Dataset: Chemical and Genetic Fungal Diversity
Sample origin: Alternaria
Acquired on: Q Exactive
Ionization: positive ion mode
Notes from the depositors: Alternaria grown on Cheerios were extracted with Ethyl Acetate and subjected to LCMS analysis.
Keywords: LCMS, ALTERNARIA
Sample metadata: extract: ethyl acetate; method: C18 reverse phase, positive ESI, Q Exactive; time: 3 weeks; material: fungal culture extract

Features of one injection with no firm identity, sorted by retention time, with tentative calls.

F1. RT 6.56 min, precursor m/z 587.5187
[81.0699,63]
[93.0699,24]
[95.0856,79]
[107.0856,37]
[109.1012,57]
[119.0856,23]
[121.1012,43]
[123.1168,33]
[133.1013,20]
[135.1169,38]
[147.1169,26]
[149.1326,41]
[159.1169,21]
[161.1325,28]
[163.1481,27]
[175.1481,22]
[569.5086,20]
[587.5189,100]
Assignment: Losses from the precursor: H2O to 569.5086. Candidate ion formulas, none certain: C42H67O+, score 0.87. If right, neutral C42H66O, [M+H]+. If C42H67O+: main product ions: 569.5086 C42H65+, 175.1481 C13H19+, 163.1481 C12H19+, 161.1325 C12H17+, 159.1169 C12H15+, 149.1326 C11H17+, 119.0856 C9H11+, 109.1012 C8H13+, 107.0856 C8H11+, 95.0856 C7H11+, 93.0699 C7H9+, 81.0699 C6H9+.

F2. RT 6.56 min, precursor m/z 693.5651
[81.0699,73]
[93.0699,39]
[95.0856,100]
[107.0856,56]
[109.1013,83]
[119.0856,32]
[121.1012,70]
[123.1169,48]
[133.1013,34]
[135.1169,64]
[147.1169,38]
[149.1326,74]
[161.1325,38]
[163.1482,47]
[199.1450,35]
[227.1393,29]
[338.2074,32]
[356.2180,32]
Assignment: Fragments with one fitting formula: 163.1482 C12H19+, 161.1325 C12H17+, 149.1326 C11H17+, 119.0856 C9H11+, 109.1013 C8H13+, 107.0856 C8H11+, 95.0856 C7H11+, 93.0699 C7H9+, 81.0699 C6H9+.

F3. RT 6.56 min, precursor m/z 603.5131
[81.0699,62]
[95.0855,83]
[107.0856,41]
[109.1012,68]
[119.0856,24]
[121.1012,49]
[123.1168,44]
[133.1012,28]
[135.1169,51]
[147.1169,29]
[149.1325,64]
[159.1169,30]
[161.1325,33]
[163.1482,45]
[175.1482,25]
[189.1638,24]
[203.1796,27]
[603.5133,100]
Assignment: Candidate ion formulas, none certain: C42H67O2+, score 0.87. If C42H67O2+: assigned ions: 203.1796 C15H23+, 189.1638 C14H21+, 175.1482 C13H19+, 163.1482 C12H19+, 161.1325 C12H17+, 159.1169 C12H15+, 149.1325 C11H17+, 119.0856 C9H11+, 109.1012 C8H13+, 107.0856 C8H11+, 95.0855 C7H11+, 81.0699 C6H9+.

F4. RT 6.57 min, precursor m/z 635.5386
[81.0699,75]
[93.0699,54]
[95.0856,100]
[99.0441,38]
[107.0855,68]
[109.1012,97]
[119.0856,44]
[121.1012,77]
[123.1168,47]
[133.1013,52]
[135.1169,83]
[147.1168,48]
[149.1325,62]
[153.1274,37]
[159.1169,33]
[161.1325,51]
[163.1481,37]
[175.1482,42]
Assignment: Candidate ion formulas, none certain: C43H71O3+, score 0.75. If right, neutral C43H70O3, [M+H]+. If C43H71O3+: assigned ions: 175.1482 C13H19+, 163.1481 C12H19+, 161.1325 C12H17+, 159.1169 C12H15+, 153.1274 C10H17O+, 149.1325 C11H17+, 119.0856 C9H11+, 109.1012 C8H13+, 107.0855 C8H11+, 99.0441 C5H7O2+, 95.0856 C7H11+, 93.0699 C7H9+, 81.0699 C6H9+.

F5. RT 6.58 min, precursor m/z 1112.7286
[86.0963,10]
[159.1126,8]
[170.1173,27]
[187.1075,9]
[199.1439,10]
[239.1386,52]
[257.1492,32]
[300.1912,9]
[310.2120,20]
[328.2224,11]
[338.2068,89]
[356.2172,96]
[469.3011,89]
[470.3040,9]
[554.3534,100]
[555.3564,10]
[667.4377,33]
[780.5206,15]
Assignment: Fragments with one fitting formula: 159.1126 C7H15N2O2+, 86.0963 C5H12N+.

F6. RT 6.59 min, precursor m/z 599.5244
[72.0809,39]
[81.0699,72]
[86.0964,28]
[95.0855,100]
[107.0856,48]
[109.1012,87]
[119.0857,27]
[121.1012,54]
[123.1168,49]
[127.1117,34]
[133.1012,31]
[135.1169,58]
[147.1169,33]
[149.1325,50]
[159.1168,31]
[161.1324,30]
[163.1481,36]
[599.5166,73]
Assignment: Fragments with one fitting formula: 163.1481 C12H19+, 161.1324 C12H17+, 159.1168 C12H15+, 149.1325 C11H17+, 127.1117 C8H15O+, 119.0857 C9H11+, 109.1012 C8H13+, 107.0856 C8H11+, 95.0855 C7H11+, 86.0964 C5H12N+, 81.0699 C6H9+, 72.0809 C4H10N+. Commonly read as 86.0964 (leucine or isoleucine immonium), though other structures fit.

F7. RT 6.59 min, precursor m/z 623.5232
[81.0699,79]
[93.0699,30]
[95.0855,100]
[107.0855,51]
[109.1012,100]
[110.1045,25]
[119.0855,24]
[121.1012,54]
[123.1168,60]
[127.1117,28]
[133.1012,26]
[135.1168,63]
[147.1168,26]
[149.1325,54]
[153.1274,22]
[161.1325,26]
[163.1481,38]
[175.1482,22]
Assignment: Fragments with one fitting formula: 163.1481 C12H19+, 161.1325 C12H17+, 153.1274 C10H17O+, 149.1325 C11H17+, 127.1117 C8H15O+, 119.0855 C9H11+, 109.1012 C8H13+, 107.0855 C8H11+, 95.0855 C7H11+, 93.0699 C7H9+, 81.0699 C6H9+. Candidate ion formulas, none certain: C38H71O6+, score 0.48.

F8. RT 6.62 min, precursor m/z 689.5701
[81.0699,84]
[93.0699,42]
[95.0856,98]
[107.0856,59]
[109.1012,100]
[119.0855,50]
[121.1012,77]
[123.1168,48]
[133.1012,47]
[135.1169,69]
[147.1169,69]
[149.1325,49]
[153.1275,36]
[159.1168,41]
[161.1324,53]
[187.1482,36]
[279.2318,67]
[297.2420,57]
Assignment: Candidate ion formulas, none certain: C43H77O6+, score 0.56. If right, neutral C43H76O6, [M+H]+. If C43H77O6+: peaks explained: 297.2420 C18H33O3+, 279.2318 C18H31O2+, 187.1482 C14H19+, 161.1324 C12H17+, 159.1168 C12H15+, 153.1275 C10H17O+, 149.1325 C11H17+, 119.0855 C9H11+, 109.1012 C8H13+, 107.0856 C8H11+, 95.0856 C7H11+, 93.0699 C7H9+, 81.0699 C6H9+.

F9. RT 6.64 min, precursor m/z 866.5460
[69.0336,38] <C4H5O+>
[69.0700,44] <C5H9+>
[95.0855,30] <C7H11+>
[107.0855,30] <C8H11+>
[109.1012,84] <C8H13+>
[121.1012,100]
[123.1168,32]
[137.0962,37] <C9H13O+>
[147.1169,99]
[149.1325,38] <C11H17+>
[159.1169,40] <C12H15+>
[161.1325,46] <C12H17+>
[173.1326,40] <C13H17+>
[177.1274,56] <C12H17O+>
[187.0602,39] <C8H11O5+>
[187.1482,44] <C14H19+>
[229.1949,38] <C17H25+>
[257.1900,40] <C18H25O+>
Assignment: Tentative composition C43H80NO16+.
Structure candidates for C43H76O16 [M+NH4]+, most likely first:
- CCC(C)CC(C)CC(C)C(OC1OC(COC(C)=O)C(O)C(O)C1O)C(C)C=C(C)C(O)C(C)C=C(C)C(O)C(C)C=C(C)C(=O)OCC(O)C(O)C(O)C(O)CO (0.08)
- CCC(C)CC(C)CC(C)C(OC1OC(COC(C)=O)C(O)C(O)C1O)C(C)C=C(C)CC(C)(O)C=C(C)C(O)C(C)C=C(C)C(=O)OCC(O)C(O)C(O)C(O)CO (0.03)
- something else (0.89)

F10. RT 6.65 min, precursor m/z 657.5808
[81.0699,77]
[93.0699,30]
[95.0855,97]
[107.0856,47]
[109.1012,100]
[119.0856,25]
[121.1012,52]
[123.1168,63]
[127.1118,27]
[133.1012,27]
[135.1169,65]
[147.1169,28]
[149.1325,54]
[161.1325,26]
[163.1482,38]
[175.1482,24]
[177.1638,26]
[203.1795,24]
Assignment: Candidate ion formulas, none certain: C43H77O4+, score 0.78. If right, neutral C43H76O4, [M+H]+. If C43H77O4+: fragments: 203.1795 C15H23+, 177.1638 C13H21+, 175.1482 C13H19+, 163.1482 C12H19+, 161.1325 C12H17+, 149.1325 C11H17+, 127.1118 C8H15O+, 119.0856 C9H11+, 109.1012 C8H13+, 107.0856 C8H11+, 95.0855 C7H11+, 93.0699 C7H9+, 81.0699 C6H9+.

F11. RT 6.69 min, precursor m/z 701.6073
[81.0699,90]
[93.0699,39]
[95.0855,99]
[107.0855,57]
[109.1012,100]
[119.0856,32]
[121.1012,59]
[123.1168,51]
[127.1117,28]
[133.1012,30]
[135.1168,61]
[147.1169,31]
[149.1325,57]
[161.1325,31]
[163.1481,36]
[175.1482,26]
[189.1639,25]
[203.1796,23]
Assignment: Candidate ion formulas, none certain: C45H81O5+, score 0.86. If right, neutral C45H80O5, [M+H]+. If C45H81O5+: main product ions: 203.1796 C15H23+, 189.1639 C14H21+, 175.1482 C13H19+, 163.1481 C12H19+, 161.1325 C12H17+, 149.1325 C11H17+, 127.1117 C8H15O+, 119.0856 C9H11+, 109.1012 C8H13+, 107.0855 C8H11+, 95.0855 C7H11+, 93.0699 C7H9+, 81.0699 C6H9+. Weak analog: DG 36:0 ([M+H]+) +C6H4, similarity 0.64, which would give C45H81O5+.

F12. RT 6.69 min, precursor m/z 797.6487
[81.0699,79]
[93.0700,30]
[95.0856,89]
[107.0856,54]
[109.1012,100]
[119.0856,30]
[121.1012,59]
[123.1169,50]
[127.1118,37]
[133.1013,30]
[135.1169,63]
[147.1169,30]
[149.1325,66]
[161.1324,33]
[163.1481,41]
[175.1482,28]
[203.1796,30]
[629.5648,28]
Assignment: Fragments with one fitting formula: 163.1481 C12H19+, 161.1324 C12H17+, 149.1325 C11H17+, 127.1118 C8H15O+, 119.0856 C9H11+, 109.1012 C8H13+, 107.0856 C8H11+, 95.0856 C7H11+, 93.0700 C7H9+, 81.0699 C6H9+.

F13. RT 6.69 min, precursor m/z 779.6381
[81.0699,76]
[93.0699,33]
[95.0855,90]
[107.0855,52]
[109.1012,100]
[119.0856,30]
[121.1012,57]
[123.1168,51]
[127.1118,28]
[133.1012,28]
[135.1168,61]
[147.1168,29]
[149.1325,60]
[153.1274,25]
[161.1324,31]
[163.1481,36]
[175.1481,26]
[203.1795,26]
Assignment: Fragments with one fitting formula: 163.1481 C12H19+, 161.1324 C12H17+, 153.1274 C10H17O+, 149.1325 C11H17+, 127.1118 C8H15O+, 119.0856 C9H11+, 109.1012 C8H13+, 107.0855 C8H11+, 95.0855 C7H11+, 93.0699 C7H9+, 81.0699 C6H9+.

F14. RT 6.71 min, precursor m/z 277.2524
[67.0544,13] <C5H7+>
[69.0700,16] <C5H9+>
[79.0542,14] <C6H7+>
[81.0699,45] <C6H9+>
[93.0699,32] <C7H9+>
[95.0855,46] <C7H11+>
[107.0855,26] <C8H11+>
[109.1012,50] <C8H13+>
[121.1012,26]
[123.1168,21]
[135.1168,32]
[149.1325,23] <C11H17+>
[163.1481,12] <C12H19+>
[179.1067,22]
[235.1693,100]
[236.1727,29]
[259.2422,19] <C19H31+ loss of H2O>
[277.2521,19] <C19H33O+ (precursor)>
Assignment: Composition C19H33O+; not identified further.

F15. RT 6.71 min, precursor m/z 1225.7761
[86.0963,14] <C5H12N+>
[159.1126,10] <C7H15N2O2+>
[170.1174,32] <C9H16NO2+>
[187.1077,10] <C8H15N2O3+>
[199.1440,33] <C10H19N2O2+>
[227.1389,35] <C11H19N2O3+>
[239.1388,67] <C12H19N2O3+>
[257.1493,39] <C12H21N2O4+>
[310.2120,23] <C16H28N3O3+>
[328.2226,11] <C16H30N3O4+>
[338.2069,95] <C17H28N3O4+>
[340.2225,12] <C17H30N3O4+>
[356.2174,100] <C17H30N3O5+>
[468.2810,18]
[469.3012,89]
[470.3053,9]
[554.3537,81]
[672.4279,44]
Assignment: Tentatively Roseabol A, CCC(C)(NC(=O)CC(C)C)C(=O)NC(CO)C(=O)NC(C(=O)NC(C(=O)NC(C)(C)C(=O)N1CC(O)CC1C(=O)NC(CC(C)C)C(=O)NC(CC(C)C)C(=O)NC(CCC(N)=O)C(=O)NC(CO)C(=O)NC(CO)CC(C)C)C(C)C)C(C)C or a related isomer (C58H104N12O16, [M+H]+).
Structure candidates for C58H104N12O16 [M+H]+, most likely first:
- Roseabol A, CCC(C)(NC(=O)CC(C)C)C(=O)NC(CO)C(=O)NC(C(=O)NC(C(=O)NC(C)(C)C(=O)N1CC(O)CC1C(=O)NC(CC(C)C)C(=O)NC(CC(C)C)C(=O)NC(CCC(N)=O)C(=O)NC(CO)C(=O)NC(CO)CC(C)C)C(C)C)C(C)C (0.13)
- something else (0.87)

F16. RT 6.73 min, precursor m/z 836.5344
[69.0700,51] <C5H9+>
[83.0855,28] <C6H11+>
[95.0855,31] <C7H11+>
[97.1012,29] <C7H13+>
[107.0855,31] <C8H11+>
[109.1012,81] <C8H13+>
[121.1012,89]
[123.1168,30]
[137.0962,30] <C9H13O+>
[147.1168,100]
[149.1325,31] <C11H17+>
[159.1168,33] <C12H15+>
[161.1324,42] <C12H17+>
[173.1325,36] <C13H17+>
[177.1274,50] <C12H17O+>
[187.0601,37] <C8H11O5+>
[187.1482,33] <C14H19+>
[257.1899,36] <C18H25O+>
Assignment: Ion C42H78NO15+, likely [M+NH4]+ of C42H74O15; structure open.
Structure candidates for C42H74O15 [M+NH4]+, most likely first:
- Roselipin 2B, CCC(C)CC(C)CC(C)C(OC1OC(COC(C)=O)C(O)C(O)C1O)C(C)C=C(C)C(O)C(C)C=C(C)C(O)C(C)C=C(C)C(=O)OCC(O)C(O)C(O)CO (0.44)
- CCC(C)CC(C)CC(C)C(OC1OC(COC(C)=O)C(O)C(O)C1O)C(C)C=C(C)CC(C)(O)C=C(C)C(O)C(C)C=C(C)C(=O)OCC(O)C(O)C(O)CO (0.09)
- something else (0.47)

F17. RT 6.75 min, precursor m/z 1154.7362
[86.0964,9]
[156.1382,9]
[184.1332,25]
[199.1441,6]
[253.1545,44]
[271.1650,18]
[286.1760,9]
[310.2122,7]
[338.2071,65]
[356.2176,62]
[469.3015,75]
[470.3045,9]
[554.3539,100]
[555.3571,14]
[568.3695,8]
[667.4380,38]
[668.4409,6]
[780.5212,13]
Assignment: Fragments with one fitting formula: 156.1382 C9H18NO+, 86.0964 C5H12N+.

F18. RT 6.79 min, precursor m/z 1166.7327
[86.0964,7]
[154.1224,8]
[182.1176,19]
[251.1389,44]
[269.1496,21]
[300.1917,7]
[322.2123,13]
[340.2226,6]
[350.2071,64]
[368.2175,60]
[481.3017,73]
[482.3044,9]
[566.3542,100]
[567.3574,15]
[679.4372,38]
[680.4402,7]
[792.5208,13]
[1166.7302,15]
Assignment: Fragments with one fitting formula: 154.1224 C9H16NO+, 86.0964 C5H12N+.

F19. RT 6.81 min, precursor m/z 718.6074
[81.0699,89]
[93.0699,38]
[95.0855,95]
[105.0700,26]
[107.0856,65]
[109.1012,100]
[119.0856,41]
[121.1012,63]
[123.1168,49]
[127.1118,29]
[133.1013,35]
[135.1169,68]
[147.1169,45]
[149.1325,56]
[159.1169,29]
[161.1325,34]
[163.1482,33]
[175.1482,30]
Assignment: Fragments with one fitting formula: 163.1482 C12H19+, 161.1325 C12H17+, 159.1169 C12H15+, 149.1325 C11H17+, 127.1118 C8H15O+, 119.0856 C9H11+, 109.1012 C8H13+, 107.0856 C8H11+, 105.0700 C8H9+, 95.0855 C7H11+, 93.0699 C7H9+, 81.0699 C6H9+. Candidate ion formulas, none certain: C43H80N3O5+, score 0.12.

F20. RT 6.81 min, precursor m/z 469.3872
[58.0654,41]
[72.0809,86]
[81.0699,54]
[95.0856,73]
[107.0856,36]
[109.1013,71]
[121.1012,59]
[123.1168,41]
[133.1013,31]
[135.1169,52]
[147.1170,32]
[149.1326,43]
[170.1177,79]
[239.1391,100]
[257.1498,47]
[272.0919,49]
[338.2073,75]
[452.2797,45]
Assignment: Fragments with one fitting formula: 170.1177 C9H16NO2+, 149.1326 C11H17+, 109.1013 C8H13+, 107.0856 C8H11+, 95.0856 C7H11+, 81.0699 C6H9+, 72.0809 C4H10N+, 58.0654 C3H8N+.

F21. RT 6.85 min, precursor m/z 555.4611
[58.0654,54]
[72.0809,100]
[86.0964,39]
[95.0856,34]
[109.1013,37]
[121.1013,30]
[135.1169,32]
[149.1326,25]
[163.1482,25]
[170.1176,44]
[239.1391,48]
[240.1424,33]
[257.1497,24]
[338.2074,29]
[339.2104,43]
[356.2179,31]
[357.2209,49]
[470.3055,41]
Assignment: Fragments with one fitting formula: 170.1176 C9H16NO2+, 163.1482 C12H19+, 149.1326 C11H17+, 109.1013 C8H13+, 95.0856 C7H11+, 86.0964 C5H12N+, 72.0809 C4H10N+, 58.0654 C3H8N+. Commonly read as 86.0964 (leucine or isoleucine immonium), though other structures fit.

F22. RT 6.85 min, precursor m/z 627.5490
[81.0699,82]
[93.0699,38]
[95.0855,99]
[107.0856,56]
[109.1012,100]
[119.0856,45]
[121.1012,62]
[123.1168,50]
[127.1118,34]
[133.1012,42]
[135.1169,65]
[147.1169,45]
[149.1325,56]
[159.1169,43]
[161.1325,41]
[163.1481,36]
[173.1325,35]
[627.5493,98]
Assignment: Fragments with one fitting formula: 173.1325 C13H17+, 163.1481 C12H19+, 161.1325 C12H17+, 159.1169 C12H15+, 149.1325 C11H17+, 127.1118 C8H15O+, 119.0856 C9H11+, 109.1012 C8H13+, 107.0856 C8H11+, 95.0855 C7H11+, 93.0699 C7H9+, 81.0699 C6H9+. Candidate ion formulas, none certain: C45H71O+, score 0.38. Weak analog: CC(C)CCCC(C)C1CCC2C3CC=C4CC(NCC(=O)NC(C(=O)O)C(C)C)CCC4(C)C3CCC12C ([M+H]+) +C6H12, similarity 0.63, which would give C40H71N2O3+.

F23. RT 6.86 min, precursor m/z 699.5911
[81.0699,97] <C6H9+>
[93.0699,47] <C7H9+>
[95.0856,98] <C7H11+>
[105.0700,37] <C8H9+>
[107.0856,69] <C8H11+>
[109.1012,100] <C8H13+>
[119.0856,46] <C9H11+>
[121.1012,68]
[123.1169,48]
[133.1013,40]
[135.1169,73]
[147.1169,51]
[149.1326,53] <C11H17+>
[159.1169,37] <C12H15+>
[161.1326,39] <C12H17+>
[298.1762,49]
[383.2288,47]
[468.2820,33]
Assignment: Tentative composition C45H79O5+.

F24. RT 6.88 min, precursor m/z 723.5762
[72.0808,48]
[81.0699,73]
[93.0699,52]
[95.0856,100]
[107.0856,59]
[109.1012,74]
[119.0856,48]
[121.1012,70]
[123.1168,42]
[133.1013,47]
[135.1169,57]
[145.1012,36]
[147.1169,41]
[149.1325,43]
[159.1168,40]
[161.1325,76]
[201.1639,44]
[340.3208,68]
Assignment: Fragments with one fitting formula: 161.1325 C12H17+, 159.1168 C12H15+, 149.1325 C11H17+, 145.1012 C11H13+, 119.0856 C9H11+, 109.1012 C8H13+, 107.0856 C8H11+, 95.0856 C7H11+, 93.0699 C7H9+, 81.0699 C6H9+, 72.0808 C4H10N+.

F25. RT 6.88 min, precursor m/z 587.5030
[81.0700,61] <C6H9+>
[95.0856,87] <C7H11+>
[107.0856,54] <C8H11+>
[109.1013,85] <C8H13+>
[121.1012,77]
[123.1169,46]
[133.1013,37]
[135.1169,69]
[147.1169,38]
[149.1326,58] <C11H17+>
[161.1326,38] <C12H17+>
[163.1482,42] <C12H19+>
[176.0740,44]
[196.1123,38]
[273.0904,100]
[295.1441,42]
[372.1586,52]
[390.1693,45]
Assignment: Tentative composition C38H67O4+.
